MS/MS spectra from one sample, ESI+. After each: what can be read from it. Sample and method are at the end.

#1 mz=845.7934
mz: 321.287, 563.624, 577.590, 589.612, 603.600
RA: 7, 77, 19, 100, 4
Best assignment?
Best ion formula, uncertain: C55H105O5+. A better scan would help confirm this. Retention 72.4 min.

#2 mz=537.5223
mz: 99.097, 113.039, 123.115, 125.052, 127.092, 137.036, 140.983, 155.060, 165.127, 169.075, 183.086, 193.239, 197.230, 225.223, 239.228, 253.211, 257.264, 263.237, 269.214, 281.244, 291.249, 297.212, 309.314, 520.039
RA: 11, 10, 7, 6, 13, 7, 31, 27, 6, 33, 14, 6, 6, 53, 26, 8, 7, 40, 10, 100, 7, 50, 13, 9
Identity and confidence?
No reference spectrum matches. Formula: undetermined. Small ions: 165.127 C11H17O+, 113.039 C9H5+. Retention 72.4 min.

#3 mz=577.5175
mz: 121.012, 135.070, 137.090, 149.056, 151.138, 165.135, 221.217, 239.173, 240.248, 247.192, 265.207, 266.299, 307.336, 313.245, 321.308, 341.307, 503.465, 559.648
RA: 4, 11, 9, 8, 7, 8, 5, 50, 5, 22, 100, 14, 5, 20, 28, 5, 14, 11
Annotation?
Composition C37H69O4+; not identified further. A better scan would help confirm this. Retention 72.5 min.

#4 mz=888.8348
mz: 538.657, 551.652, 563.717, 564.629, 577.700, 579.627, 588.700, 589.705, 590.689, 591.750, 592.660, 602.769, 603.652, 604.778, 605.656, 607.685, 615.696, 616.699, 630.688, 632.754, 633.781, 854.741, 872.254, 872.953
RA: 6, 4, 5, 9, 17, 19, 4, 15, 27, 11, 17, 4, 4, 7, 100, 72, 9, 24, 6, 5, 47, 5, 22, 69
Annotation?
Best ion formula, uncertain: C57H110NO5+. Retention 72.5 min.

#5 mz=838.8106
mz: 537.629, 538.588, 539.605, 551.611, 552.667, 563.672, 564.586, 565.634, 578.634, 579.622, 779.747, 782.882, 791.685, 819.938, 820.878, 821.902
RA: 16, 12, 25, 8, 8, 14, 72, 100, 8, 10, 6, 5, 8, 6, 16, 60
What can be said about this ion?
Best ion formula, uncertain: C53H106NO5+. The selected precursor is its M+2 isotope peak. Retention 72.3 min.

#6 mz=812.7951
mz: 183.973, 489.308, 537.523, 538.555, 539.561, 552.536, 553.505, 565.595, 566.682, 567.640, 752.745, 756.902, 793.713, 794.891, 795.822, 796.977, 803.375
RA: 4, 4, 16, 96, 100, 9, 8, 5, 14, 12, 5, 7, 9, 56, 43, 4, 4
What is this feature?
Best ion formula, uncertain: C51H104NO5+. The selected precursor is its M+2 isotope peak. Confidence 0.56. Retention 72.4 min.

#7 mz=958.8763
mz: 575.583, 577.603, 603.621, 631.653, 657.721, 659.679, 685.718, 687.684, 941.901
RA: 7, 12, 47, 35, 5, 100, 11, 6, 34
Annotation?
Best ion formula, uncertain: C61H116NO6+. A better scan would help confirm this. Retention 72.5 min.

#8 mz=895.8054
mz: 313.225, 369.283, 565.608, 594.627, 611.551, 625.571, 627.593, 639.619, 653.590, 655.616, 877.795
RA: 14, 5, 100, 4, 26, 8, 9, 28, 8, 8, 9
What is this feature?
Composition C59H107O5+; not identified further. A better scan would help confirm this. Retention 72.4 min.

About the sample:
Source: Homo sapiens
MS platform: LTQ Orbitrap Velos
Sample: method: lipidomics, positive mode; material: Calu-3 2B4 cells; time: 24 hours; treatment: MERS-CoV delta4b mutant infection
Study: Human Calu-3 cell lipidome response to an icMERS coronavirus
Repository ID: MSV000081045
